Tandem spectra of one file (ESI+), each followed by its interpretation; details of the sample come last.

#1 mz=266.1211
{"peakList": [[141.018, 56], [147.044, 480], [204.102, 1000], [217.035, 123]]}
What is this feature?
Tentative formulas, best first: C14H20NO2S+ (score 0.56, explains 71%). Top candidate: [M+H]+ of C14H19NO2S. If C14H20NO2S+: peaks explained: 204.102 C12H14NO2+, 147.044 C9H7O2+. RT 1.1 min.

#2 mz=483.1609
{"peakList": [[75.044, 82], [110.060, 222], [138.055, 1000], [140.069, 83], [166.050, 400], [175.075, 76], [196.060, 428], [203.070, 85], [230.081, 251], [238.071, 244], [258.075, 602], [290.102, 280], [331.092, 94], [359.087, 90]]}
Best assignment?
Best ion formula, uncertain: C21H27N2O11+. RT 1.7 min.
Fragment ions: 75.044 C3H7O2+ | 110.060 C6H8NO+ | 138.055 C7H8NO2+ | 166.050 C8H8NO3+ | 175.075 C11H11O2+ | 196.060 C9H10NO4+ | 203.070 C12H11O3+ | 230.081 C13H12NO3+ | 238.071 C11H12NO5+ | 258.075 C14H12NO4+ | 290.102 C15H16NO5+ | 331.092 C16H15N2O6+

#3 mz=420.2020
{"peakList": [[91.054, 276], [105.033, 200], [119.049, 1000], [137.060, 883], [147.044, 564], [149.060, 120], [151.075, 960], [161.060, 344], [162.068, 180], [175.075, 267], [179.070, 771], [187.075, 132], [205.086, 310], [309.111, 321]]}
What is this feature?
Best ion formula, uncertain: C22H30NO7+. RT 2.1 min.
Fragment ions: 91.054 C7H7+ | 105.033 C7H5O+ | 119.049 C8H7O+ | 137.060 C8H9O2+ | 147.044 C9H7O2+ | 149.060 C9H9O2+ | 151.075 C9H11O2+ | 161.060 C10H9O2+ | 162.068 C10H10O2+• | 175.075 C11H11O2+ | 179.070 C10H11O3+ | 187.075 C12H11O2+ | 205.086 C12H13O3+ | 309.111 C19H17O4+

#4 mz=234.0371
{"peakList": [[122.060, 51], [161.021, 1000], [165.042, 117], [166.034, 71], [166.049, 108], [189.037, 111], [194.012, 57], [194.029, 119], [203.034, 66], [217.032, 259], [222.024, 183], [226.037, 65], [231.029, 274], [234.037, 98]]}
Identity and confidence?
Likely DIMBOA, COc1ccc2c(c1)OC(O)C(=O)N2O (C9H9NO5, [M+Na]+). Class: Benzoxazines. This ion alone may not settle the call. RT 2.2 min.
Fragment ions: 122.060 C7H8NO+ | 161.021 C7H6NaO3+ loss of C2H3NO2 | 165.042 C8H7NO3+• | 166.049 C8H8NO3+ loss of CHNaO2 | 234.037 C9H9NNaO5+ (precursor)

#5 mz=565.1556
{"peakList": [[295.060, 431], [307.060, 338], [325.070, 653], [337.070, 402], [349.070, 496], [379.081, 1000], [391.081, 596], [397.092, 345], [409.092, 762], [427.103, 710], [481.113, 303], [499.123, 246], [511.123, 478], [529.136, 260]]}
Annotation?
Composition C26H29O14+; not identified further. RT 2.3 min.
Fragment ions: 295.060 C17H11O5+ | 307.060 C18H11O5+ | 325.070 C18H13O6+ | 337.070 C19H13O6+ | 397.092 C21H17O8+ | 427.103 C22H19O9+ | 481.113 C25H21O10+ loss of CH8O4 | 499.123 C25H23O11+ loss of CH6O3 | 511.123 C26H23O11+ loss of 3 H2O | 529.136 C26H25O12+ loss of 2 H2O

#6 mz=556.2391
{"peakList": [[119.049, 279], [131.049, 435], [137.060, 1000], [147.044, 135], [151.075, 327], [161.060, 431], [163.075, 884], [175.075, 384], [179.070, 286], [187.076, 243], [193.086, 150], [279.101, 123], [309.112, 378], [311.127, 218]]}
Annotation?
[M+NH4]+ of C26H34O12; a weak lead is COc1cc(C(OC2OC(CO)C(O)C(O)C2O)C(CO)Oc2ccc(C=CCO)cc2OC)ccc1O or something close to it. RT 2.3 min.
Structure candidates for C26H34O12 [M+NH4]+, most likely first: Citrusin A, COc1cc(C=CCO)ccc1OC(CO)C(O)c1ccc(OC2OC(CO)C(O)C(O)C2O)c(OC)c1, p=30% | COc1ccc(C(OC2OC(CO)C(O)C(O)C2O)C(CO)Oc2ccc(C=CCO)cc2OC)cc1O, p=13% | COc1cc(C(OC2OC(CO)C(O)C(O)C2O)C(CO)Oc2ccc(C=CCO)cc2OC)ccc1O, p=11% | COc1cc(C(O)C(CO)Oc2ccc(C=CCOC3OC(CO)C(O)C(O)C3O)cc2OC)ccc1O, p=7% | COc1cc(C(O)C(COC2OC(CO)C(O)C(O)C2O)Oc2ccc(C=CCO)cc2OC)ccc1O, p=7% | none of these, p=32%
Fragment ions: 119.049 C8H7O+ | 131.049 C9H7O+ | 137.060 C8H9O2+ | 147.044 C9H7O2+ | 151.075 C9H11O2+ | 161.060 C10H9O2+ | 163.075 C10H11O2+ | 175.075 C11H11O2+ | 179.070 C10H11O3+ | 187.076 C12H11O2+ | 193.086 C11H13O3+ | 279.101 C18H15O3+

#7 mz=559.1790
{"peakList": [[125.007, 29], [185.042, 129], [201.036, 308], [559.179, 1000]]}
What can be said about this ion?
Best ion formula, uncertain: C26H32NaO12+. RT 2.6 min.
Fragment ions: 125.007 C2H5O6+ | 185.042 C6H10NaO5+ | 201.036 C6H10NaO6+ | 559.179 C26H32NaO12+ (precursor)

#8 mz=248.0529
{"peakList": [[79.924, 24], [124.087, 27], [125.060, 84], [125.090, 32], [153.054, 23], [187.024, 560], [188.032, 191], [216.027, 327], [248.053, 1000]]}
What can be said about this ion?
[M+Na]+ of C10H11NO5; best candidate, uncertain: HDMBOA, COc1ccc2c(c1)OC(O)C(=O)N2OC. This ion alone may not settle the call. RT 2.7 min.
Fragment ions: 125.060 C7H9O2+ | 153.054 C8H9O3+ loss of C2H2NNaO2 | 187.024 C8H6NNaO3+• | 188.032 C8H7NNaO3+ loss of C2H4O2 | 216.027 C9H7NNaO4+ loss of CH4O | 248.053 C10H11NNaO5+ (precursor)

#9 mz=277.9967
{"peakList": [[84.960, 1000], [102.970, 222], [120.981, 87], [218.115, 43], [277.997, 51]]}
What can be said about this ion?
Likely inorganic or metal-containing ion. A better scan would help confirm this. RT 2.8 min.

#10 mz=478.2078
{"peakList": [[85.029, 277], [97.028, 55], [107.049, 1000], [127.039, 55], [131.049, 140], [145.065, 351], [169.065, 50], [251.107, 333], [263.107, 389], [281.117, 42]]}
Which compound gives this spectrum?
Small ions: 97.028 C5H5O2+, 85.029 C4H5O2+. RT 2.8 min.

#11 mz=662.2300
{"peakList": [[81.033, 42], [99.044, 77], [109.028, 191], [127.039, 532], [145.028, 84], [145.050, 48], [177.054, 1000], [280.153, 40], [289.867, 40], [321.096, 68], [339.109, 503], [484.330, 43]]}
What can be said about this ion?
[M+NH4]+ of C28H36O17; a weak lead is COc1cc(C=CC(=O)OC2C(O)C(CO)OC2(COC(C)=O)OC2OC(COC(C)=O)C(O)C(O)C2OC(C)=O)ccc1O or something close to it. Class: Carboxylic acids and derivatives. RT 3.0 min.
Fragment ions: 81.033 C5H5O+ | 99.044 C5H7O2+ | 109.028 C6H5O2+ | 127.039 C6H7O3+ | 145.028 C9H5O2+ | 145.050 C6H9O4+ | 177.054 C10H9O3+ | 280.153 C15H22NO4+ | 321.096 C16H17O7+ | 339.109 C16H19O8+

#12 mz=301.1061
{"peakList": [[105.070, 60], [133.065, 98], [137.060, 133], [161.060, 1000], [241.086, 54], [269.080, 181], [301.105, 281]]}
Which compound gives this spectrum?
Losses from the precursor: CH4O to 269.080. Tentative formulas, best first: C17H17O5+ (score 0.66, explains 95%). Top candidate: [M+H]+ of C17H16O5. If C17H17O5+: main product ions: 269.080 C16H13O4+, 241.086 C15H13O3+, 161.060 C10H9O2+, 137.060 C8H9O2+, 133.065 C9H9O+, 105.070 C8H9+. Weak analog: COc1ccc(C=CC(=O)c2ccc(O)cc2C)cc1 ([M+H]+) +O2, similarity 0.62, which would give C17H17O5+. RT 3.0 min.

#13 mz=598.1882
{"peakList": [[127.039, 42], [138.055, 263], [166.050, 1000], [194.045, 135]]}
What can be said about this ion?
Tentative formulas, best first: C25H32N3O14+ (score 0.55, explains 90%); C37H28NO7+ (score 0.12, explains 84%); C28H33NNaO12+ (score 0.09, explains 90%). Top candidate: [M+H]+ of C25H31N3O14. If C25H32N3O14+: assigned ions: 194.045 C9H8NO4+, 166.050 C8H8NO3+, 138.055 C7H8NO2+, 127.039 C6H7O3+. RT 3.0 min.

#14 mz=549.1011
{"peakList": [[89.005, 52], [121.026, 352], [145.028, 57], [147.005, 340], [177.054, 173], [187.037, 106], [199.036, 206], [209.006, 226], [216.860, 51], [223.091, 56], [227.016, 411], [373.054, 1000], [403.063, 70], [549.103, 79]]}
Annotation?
Likely formula C26H22O12 ([M+Na]+, ion C26H22NaO12+). RT 3.3 min.
Fragment ions: 121.026 C5H6NaO2+ | 145.028 C9H5O2+ | 147.005 C6H4NaO3+ | 177.054 C10H9O3+ | 187.037 C9H8NaO3+ | 199.036 C10H8NaO3+ | 209.006 C7H6NaO6+ | 227.016 C7H8NaO7+ | 403.063 C17H16NaO10+ | 549.103 C26H22NaO12+ (precursor)

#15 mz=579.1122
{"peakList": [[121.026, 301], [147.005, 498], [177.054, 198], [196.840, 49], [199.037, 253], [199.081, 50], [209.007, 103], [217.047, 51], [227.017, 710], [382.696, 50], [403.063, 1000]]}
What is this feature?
Best ion formula, uncertain: C27H24NaO13+. RT 3.4 min.
Fragment ions: 121.026 C5H6NaO2+ | 147.005 C6H4NaO3+ | 177.054 C10H9O3+ | 199.037 C10H8NaO3+ | 209.007 C9H5O6+ | 217.047 C10H10NaO4+ | 227.017 C7H8NaO7+ | 403.063 C17H16NaO10+

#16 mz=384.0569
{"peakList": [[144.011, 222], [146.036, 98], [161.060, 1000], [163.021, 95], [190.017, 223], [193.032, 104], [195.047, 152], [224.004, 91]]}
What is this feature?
Best ion formula, uncertain: C16H18NO6S2+. RT 3.4 min.
Fragment ions: 144.011 C5H6NO2S+ | 161.060 C10H9O2+ | 163.021 C9H7OS+ | 190.017 C6H8NO4S+ | 193.032 C10H9O2S+ | 195.047 C10H11O2S+ | 224.004 C6H10NO4S2+

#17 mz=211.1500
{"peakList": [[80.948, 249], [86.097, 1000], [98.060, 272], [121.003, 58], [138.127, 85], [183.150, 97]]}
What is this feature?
Not annotated. RT 3.4 min.

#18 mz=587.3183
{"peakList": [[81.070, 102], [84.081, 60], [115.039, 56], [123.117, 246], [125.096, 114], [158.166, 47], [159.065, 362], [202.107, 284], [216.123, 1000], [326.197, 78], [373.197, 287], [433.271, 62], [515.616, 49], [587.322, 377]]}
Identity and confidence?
Small ions: 123.117 C9H15+, 115.039 C5H7O3+, 84.081 C5H10N+, 81.070 C6H9+. Tentative formulas, best first: C28H47N2O11+ (score 0.25, explains 96%). RT 3.5 min.

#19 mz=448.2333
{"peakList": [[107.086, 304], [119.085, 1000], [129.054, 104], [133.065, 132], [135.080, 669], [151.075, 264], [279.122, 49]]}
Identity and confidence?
Likely formula C24H30O7 ([M+NH4]+, ion C24H34NO7+). RT 3.8 min.
Fragment ions: 107.086 C8H11+ | 119.085 C9H11+ | 129.054 C6H9O3+ | 133.065 C9H9O+ | 135.080 C9H11O+ | 151.075 C9H11O2+ | 279.122 C15H19O5+

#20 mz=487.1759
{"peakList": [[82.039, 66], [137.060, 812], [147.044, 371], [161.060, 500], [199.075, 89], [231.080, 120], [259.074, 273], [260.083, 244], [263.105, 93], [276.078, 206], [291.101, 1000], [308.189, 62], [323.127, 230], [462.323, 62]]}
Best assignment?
Likely formula C29H26O7 ([M+H]+, ion C29H27O7+). RT 4.3 min.
Fragment ions: 137.060 C8H9O2+ | 147.044 C9H7O2+ | 161.060 C10H9O2+ | 199.075 C13H11O2+ | 231.080 C17H11O+ | 259.074 C18H11O2+ | 260.083 C18H12O2+• | 263.105 C18H15O2+ | 276.078 C18H12O3+• | 291.101 C19H15O3+ | 323.127 C20H19O4+

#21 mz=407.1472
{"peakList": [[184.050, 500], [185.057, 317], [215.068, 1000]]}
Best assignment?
Tentative formulas, best first: C22H24NaO6+ (score 0.36, explains 84%). RT 4.3 min.

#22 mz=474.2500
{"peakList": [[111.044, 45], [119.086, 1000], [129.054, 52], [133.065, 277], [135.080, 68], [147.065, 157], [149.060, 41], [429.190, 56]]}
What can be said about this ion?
Small ions: 119.086 C9H11+. Tentative formulas, best first: C26H36NO7+ (score 0.41, explains 81%). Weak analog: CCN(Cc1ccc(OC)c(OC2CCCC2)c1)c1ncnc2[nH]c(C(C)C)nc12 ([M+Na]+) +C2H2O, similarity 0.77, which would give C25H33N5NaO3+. RT 4.3 min.

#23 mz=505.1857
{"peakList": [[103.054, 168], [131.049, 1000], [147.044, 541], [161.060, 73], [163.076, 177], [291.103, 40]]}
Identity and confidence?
Best ion formula, uncertain: C29H29O8+. This ion alone may not settle the call. RT 4.8 min.
Fragment ions: 103.054 C8H7+ | 131.049 C9H7O+ | 147.044 C9H7O2+ | 161.060 C10H9O2+ | 163.076 C10H11O2+ | 291.103 C19H15O3+

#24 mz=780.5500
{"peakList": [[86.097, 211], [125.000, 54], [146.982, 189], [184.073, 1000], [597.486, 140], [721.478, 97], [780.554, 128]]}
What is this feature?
Likely the lipid PC 36:5 (C44H78NO8P, [M+H]+). RT 5.0 min.
Fragment ions: 86.097 C5H12N+ | 125.000 C2H6O4P+ | 184.073 C5H15NO4P+ | 721.478 C41H70O8P+ loss of C3H9N | 780.554 C44H79NO8P+ (precursor)

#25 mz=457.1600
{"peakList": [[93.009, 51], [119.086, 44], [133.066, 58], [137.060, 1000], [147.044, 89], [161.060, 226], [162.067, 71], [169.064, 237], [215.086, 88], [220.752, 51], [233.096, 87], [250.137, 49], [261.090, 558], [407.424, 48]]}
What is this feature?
Tentative formulas, best first: C23H25N2O8+ (score 0.45, explains 81%). RT 5.1 min.

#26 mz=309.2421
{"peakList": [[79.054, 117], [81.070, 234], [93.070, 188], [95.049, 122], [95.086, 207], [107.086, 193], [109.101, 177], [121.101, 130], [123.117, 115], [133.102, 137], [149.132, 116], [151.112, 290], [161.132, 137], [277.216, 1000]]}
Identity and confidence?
Likely the lipid FA 18:3;O methyl ester (C19H32O3, [M+H]+). RT 5.6 min.
Fragment ions: 79.054 C6H7+ | 81.070 C6H9+ | 93.070 C7H9+ | 95.049 C6H7O+ | 95.086 C7H11+ | 107.086 C8H11+ | 109.101 C8H13+ | 121.101 C9H13+ | 123.117 C9H15+ | 133.102 C10H13+ | 149.132 C11H17+ | 151.112 C10H15O+ | 161.132 C12H17+ | 277.216 C18H29O2+ loss of CH4O

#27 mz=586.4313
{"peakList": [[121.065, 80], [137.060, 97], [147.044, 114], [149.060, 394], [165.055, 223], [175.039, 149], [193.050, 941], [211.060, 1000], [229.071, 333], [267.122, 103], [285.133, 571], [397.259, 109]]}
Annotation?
Likely formula C32H56O8 ([M+NH4]+, ion C32H60NO8+). RT 6.0 min.
Fragment ions: 121.065 C8H9O+ | 137.060 C8H9O2+ | 147.044 C9H7O2+ | 149.060 C9H9O2+ | 165.055 C9H9O3+ | 175.039 C10H7O3+ | 193.050 C10H9O4+ | 211.060 C10H11O5+ | 229.071 C10H13O6+ | 267.122 C14H19O5+ | 285.133 C14H21O6+ | 397.259 C22H37O6+

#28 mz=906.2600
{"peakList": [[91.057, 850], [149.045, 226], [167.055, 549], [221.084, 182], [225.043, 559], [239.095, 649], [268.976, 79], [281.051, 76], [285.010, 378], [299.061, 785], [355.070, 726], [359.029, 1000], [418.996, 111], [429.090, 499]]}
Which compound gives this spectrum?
Likely siloxane background ion. RT 6.7 min.

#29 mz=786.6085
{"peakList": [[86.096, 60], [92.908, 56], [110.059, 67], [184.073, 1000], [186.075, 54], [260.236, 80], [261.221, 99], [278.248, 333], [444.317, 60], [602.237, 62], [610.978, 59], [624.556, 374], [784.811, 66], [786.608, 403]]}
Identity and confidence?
Losses from the precursor: C6H10O5 to 624.556. Small ions: 86.096 C5H12N+. RT 7.0 min.

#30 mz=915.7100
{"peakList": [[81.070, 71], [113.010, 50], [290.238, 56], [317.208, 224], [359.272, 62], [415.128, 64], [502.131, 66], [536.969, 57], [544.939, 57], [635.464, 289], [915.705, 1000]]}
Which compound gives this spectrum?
Best ion formula, uncertain: C57H96NaO7+. RT 7.4 min.
Fragment ions: 81.070 C6H9+ | 317.208 C18H30NaO3+ | 915.705 C57H96NaO7+ (precursor)

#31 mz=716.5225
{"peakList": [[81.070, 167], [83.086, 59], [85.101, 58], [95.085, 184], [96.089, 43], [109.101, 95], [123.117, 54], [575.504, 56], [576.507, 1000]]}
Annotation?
Composition C39H75NO8P+; not identified further. RT 7.7 min.

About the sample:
Sample origin: Zea mays, Bacillus subtilis
Acquired on: Q-Exactive
Preparation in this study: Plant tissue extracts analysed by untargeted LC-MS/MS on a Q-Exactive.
Time: time point T4
Material: root
Dataset: Corn Time Laps II
